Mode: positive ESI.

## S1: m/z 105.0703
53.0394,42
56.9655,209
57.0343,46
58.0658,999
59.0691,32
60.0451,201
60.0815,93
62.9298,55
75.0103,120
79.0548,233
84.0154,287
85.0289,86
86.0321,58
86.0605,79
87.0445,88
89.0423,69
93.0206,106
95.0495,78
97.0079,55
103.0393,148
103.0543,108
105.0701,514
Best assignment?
Ion formula probably C8H9+. Possibly formed in the source. Much of the strong signal is not assigned to this ion. Retention time: 424 s.

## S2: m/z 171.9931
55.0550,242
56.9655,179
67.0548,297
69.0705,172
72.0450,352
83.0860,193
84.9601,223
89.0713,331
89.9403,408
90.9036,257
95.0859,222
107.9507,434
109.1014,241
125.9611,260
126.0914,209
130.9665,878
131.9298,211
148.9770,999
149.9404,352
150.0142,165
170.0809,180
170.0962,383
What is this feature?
Likely iron adduct ion: FeC4H8N2O2+. This scan alone may not settle the call. (p = 0.89). Retention time: 424 s.

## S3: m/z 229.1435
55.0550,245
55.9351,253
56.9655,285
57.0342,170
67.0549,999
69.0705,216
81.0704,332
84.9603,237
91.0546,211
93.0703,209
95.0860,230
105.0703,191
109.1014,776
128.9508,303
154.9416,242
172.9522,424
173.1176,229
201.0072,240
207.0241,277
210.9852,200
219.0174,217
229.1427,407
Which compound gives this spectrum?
Ion formula probably C12H21O4+. (p = 0.59). Retention time: 425 s.

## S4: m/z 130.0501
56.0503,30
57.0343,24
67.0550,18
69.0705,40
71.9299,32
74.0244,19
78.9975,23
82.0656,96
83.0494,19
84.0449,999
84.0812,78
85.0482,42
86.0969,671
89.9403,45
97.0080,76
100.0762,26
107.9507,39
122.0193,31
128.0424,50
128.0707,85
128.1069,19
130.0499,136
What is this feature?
Losses from the precursor: CH2O2 to 84.0449. [M+H]+ of C5H7NO3; probably Pyroglutamic acid, O=C1CCC(C(=O)O)N1 or a near isomer. Class: Carboxylic acids and derivatives. (p = 0.78). Retention time: 425 s.
Structure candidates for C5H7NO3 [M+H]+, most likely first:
  Pyroglutamic acid, O=C1CCC(C(=O)O)N1 (42%)
  4-hydroxy-2,3-dihydro-1H-pyrrole-2-carboxylic acid, O=C(O)C1CC(O)=CN1 (3%)
  none of these (55%)

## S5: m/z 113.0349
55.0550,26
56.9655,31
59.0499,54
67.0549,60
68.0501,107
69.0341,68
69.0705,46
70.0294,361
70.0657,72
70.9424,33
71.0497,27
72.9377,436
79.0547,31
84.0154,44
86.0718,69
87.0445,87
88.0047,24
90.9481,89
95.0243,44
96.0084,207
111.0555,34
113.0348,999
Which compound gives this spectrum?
Losses from the precursor: NH3 to 96.0084, H2O to 95.0243, HNCO to 70.0294. The ion is C4H5N2O2+. Retention time: 425 s.

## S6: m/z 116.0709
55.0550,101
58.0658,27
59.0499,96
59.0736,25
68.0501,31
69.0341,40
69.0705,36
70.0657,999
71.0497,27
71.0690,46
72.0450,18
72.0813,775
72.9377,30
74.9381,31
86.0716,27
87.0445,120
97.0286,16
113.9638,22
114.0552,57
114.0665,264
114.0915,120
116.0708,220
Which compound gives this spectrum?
Losses from the precursor: CO2 to 72.0813, CH2O2 to 70.0657. Tentatively Proline, O=C(O)C1CCCN1 (C5H9NO2, [M+H]+). Class: Carboxylic acids and derivatives. (p = 0.68). Retention time: 425 s.
Structure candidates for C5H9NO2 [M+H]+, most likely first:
  Proline, O=C(O)C1CCCN1 (68%)
  2-imino-3-methylbutanoic acid, CC(C)C(=N)C(=O)O (4%)
  2-(prop-1-enylamino)acetic acid, CC=CNCC(=O)O (3%)
  none of these (25%)

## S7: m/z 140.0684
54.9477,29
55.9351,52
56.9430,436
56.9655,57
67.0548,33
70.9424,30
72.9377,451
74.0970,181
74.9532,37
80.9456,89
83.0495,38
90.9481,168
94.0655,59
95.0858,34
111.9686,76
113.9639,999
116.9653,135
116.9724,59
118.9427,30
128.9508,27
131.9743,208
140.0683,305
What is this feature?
Likely inorganic or metal-containing ion. This scan alone may not settle the call. (p = 0.78). Retention time: 425 s.

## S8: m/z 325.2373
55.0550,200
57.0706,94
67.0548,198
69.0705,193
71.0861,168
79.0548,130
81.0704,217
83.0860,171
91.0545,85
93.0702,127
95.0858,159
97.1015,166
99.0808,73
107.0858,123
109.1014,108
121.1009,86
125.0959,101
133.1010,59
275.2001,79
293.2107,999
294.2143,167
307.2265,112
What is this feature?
A weak lead: FA 18:3;O2 methyl ester, C19H32O4, [M+H]+. (p = 0.63). Retention time: 425 s.

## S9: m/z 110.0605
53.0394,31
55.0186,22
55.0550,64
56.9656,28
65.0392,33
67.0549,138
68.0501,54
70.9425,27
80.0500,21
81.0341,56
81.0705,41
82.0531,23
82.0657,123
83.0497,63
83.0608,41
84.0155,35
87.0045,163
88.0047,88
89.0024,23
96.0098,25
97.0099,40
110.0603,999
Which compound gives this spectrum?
Losses from the precursor: HCN to 83.0497, CO to 82.0657, C2H2O to 68.0501, HNCO to 67.0549. Ion C6H8NO+, likely [M+H]+ of C6H7NO; structure open. This scan alone may not settle the call. (p = 0.81). Retention time: 426 s.
Structure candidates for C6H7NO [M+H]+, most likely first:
  2-aminophenol, Nc1ccccc1O (4%)
  2-methyl-4-oxopent-2-enenitrile, CC(=O)C=C(C)C#N (3%)
  3-oxocyclopentanecarbonitrile, N#CC1CCC(=O)C1 (3%)
  none of these (90%)

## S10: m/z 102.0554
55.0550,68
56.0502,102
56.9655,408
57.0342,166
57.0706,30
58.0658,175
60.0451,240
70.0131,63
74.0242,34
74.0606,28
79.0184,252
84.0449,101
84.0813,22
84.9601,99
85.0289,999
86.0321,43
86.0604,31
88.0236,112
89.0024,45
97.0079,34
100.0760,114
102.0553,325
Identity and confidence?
Losses from the precursor: NH3 to 85.0289, C2H2O to 60.0451, CO2 to 58.0658, CH3NO to 57.0342. Ion C4H8NO2+, likely [M+H]+ of C4H7NO2; structure open. (p = 0.85). Retention time: 427 s.
Structure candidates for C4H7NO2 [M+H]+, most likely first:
  Acetoacetamide, CC(=O)CC(N)=O (21%)
  4-aminooxolan-2-one, NC1COC(=O)C1 (11%)
  Diacetamide, CC(=O)NC(C)=O (6%)
  5-aminooxolan-2-one, NC1CCC(=O)O1 (4%)
  none of these (58%)

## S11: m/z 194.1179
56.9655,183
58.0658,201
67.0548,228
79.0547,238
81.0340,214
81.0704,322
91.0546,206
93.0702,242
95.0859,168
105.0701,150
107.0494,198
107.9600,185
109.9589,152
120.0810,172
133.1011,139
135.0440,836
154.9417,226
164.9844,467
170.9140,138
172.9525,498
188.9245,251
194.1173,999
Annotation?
Losses from the precursor: C3H9N to 135.0440. Ion formula probably C11H16NO2+. (p = 0.55). Retention time: 427 s.

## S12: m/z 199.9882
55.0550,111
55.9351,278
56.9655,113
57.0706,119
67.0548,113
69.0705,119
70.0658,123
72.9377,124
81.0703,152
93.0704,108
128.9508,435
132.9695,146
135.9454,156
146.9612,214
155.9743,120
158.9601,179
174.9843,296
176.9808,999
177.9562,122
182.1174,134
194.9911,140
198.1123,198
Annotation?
Likely inorganic or metal-containing ion. This scan alone may not settle the call. (p = 0.78). Retention time: 428 s.

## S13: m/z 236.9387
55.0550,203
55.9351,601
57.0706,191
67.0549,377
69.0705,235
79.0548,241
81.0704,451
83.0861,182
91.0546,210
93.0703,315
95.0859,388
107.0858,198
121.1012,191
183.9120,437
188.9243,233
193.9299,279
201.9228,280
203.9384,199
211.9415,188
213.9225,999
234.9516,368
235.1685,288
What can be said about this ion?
Likely inorganic or metal-containing ion. This scan alone may not settle the call. (p = 0.77). Retention time: 428 s.

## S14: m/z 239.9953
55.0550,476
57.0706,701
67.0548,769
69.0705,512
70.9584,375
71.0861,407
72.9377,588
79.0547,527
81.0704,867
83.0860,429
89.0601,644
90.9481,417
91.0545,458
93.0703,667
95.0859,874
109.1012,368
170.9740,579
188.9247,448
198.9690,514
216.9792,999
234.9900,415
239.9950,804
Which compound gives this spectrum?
Likely inorganic or metal-containing ion. (p = 0.80). Retention time: 428 s.

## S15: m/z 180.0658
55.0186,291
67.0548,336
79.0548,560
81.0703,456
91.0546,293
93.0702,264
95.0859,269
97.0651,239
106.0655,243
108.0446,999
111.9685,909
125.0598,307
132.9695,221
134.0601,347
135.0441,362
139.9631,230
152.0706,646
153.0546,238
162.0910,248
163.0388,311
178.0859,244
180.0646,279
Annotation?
Losses from the precursor: NH3 to 163.0388, CO to 152.0706, CH3NO to 135.0441, CH2O2 to 134.0601. Ion formula probably C9H10NO3+. (p = 0.89). Retention time: 429 s.
Structure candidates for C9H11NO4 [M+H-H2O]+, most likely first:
  dopa, NC(Cc1ccc(O)c(O)c1)C(=O)O (14%)
  none of these (86%)

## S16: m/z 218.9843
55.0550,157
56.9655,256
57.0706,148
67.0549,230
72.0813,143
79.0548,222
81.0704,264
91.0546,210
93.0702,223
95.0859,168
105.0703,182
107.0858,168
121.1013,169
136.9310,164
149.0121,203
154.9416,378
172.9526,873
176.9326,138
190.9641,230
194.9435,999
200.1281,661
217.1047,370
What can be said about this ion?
No confident formula. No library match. Retention time: 429 s.

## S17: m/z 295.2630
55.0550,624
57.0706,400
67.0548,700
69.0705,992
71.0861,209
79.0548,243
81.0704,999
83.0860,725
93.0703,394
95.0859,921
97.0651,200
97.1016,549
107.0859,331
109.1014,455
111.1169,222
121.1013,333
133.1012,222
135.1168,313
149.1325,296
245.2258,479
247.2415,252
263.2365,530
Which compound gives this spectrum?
A weak lead: FA 18:1;O methyl ester, C19H36O3, [M+H-H2O]+. (p = 0.66). Retention time: 429 s.

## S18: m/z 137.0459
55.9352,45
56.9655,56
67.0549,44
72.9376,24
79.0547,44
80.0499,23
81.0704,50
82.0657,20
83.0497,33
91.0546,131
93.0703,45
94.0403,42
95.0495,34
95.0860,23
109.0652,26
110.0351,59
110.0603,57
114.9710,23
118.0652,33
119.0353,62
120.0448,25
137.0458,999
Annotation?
Losses from the precursor: H2O to 119.0353, HCN to 110.0351, HNCO to 94.0403. Ion C5H5N4O+, likely [M+H]+ of C5H4N4O; structure open. Retention time: 429 s.

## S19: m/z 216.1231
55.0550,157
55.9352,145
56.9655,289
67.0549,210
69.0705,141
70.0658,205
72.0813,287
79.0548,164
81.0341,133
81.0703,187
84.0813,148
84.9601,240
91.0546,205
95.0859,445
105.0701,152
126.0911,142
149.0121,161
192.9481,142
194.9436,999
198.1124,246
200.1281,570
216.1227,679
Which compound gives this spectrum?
Losses from the precursor: H2O to 198.1124, C5H8O4 to 84.0813, C6H10O4 to 70.0658. Ion formula probably C10H18NO4+. (p = 0.78). Retention time: 429 s.

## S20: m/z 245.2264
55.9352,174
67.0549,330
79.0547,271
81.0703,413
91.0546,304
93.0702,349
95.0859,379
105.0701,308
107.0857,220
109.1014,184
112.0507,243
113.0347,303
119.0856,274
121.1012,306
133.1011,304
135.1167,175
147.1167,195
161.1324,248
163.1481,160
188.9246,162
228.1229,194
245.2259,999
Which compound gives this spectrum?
Low-mass fragments fit 95.0859 C7H11+, 93.0702 C7H9+, 81.0703 C6H9+. No confident formula. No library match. Retention time: 430 s.

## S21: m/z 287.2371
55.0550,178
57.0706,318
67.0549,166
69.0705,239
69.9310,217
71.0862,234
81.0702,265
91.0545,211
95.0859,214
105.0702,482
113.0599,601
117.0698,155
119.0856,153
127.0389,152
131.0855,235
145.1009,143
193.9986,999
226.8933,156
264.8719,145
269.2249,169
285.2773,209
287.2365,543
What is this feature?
The ion is C20H31O+. (p = 0.99). Retention time: 430 s.

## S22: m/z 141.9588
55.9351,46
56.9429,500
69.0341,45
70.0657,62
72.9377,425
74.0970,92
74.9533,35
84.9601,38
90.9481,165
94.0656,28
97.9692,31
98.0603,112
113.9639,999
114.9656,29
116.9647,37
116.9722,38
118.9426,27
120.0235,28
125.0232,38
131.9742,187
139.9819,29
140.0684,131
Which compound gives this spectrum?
Likely iron adduct ion: FeC3H4NO2+. (p = 0.97). Retention time: 430 s.

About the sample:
Sample origin: Mus musculus
Instrument: Q Exactive Plus
Preparation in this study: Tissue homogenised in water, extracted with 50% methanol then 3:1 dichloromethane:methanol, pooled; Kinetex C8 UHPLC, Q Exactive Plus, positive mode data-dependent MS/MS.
Health: healthy
Strain: C3H/HeJ
Treatment: uninfected, no treatment
Time: 17 days after infection
Method: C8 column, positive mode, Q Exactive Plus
Material: oesophagus
Study: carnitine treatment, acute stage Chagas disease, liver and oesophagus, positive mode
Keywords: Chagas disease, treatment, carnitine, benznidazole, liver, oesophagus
